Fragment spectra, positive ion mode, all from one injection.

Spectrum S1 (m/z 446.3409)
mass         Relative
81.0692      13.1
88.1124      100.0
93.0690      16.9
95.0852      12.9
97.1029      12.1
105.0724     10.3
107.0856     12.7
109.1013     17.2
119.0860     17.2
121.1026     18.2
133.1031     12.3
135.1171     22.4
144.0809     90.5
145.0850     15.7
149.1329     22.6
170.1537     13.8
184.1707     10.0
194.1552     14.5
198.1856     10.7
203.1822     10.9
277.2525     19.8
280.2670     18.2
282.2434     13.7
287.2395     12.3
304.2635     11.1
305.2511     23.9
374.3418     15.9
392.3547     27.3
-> Low-mass fragments fit 170.1537 C10H20NO+, 149.1329 C11H17+, 135.1171 C10H15+, 119.0860 C9H11+, 109.1013 C8H13+, 107.0856 C8H11+, 95.0852 C7H11+, 88.1124 C5H14N+. No confident formula. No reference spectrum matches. RT = 8.0 min

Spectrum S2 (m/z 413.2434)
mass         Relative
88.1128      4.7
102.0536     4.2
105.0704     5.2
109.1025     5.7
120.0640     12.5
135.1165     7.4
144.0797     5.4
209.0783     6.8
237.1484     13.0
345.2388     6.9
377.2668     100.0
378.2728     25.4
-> Ion formula probably C21H39ClNaO4+. RT = 8.0 min.
Peaks:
105.0704: C8H9+
135.1165: C10H15+
209.0783: C9H14NaO4+
377.2668: C21H38NaO4+

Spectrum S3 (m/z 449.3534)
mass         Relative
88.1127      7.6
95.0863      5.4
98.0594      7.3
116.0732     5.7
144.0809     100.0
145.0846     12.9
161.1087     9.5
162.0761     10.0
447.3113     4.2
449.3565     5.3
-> Candidate ion formulas, none certain: C30H45N2O+ (27% of fragment height). The first would be C30H44N2O as [M+H]+. Assuming C30H45N2O+: peaks explained: 98.0594 C5H8NO+, 95.0863 C7H11+, 88.1127 C5H14N+. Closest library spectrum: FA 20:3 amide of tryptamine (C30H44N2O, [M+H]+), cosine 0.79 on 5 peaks; too weak to name it. RT = 8.1 min

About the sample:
Instrument: maXis
Study design: Crude synthetic mixtures of N-acyl amides, made with fatty acids of different chain lengths and unsaturation, were analysed by LC-MS/MS. The spectra serve as reference standards for reverse metabolomics searches of public datasets. There is no biological comparison.
Run type: standard
Method: LC-MS/MS positive mode, maXis Q-ToF
Material: synthetic N-acyl amide mixture from C20:2 fatty acid
Study: Synthetic mixtures of acyl amides
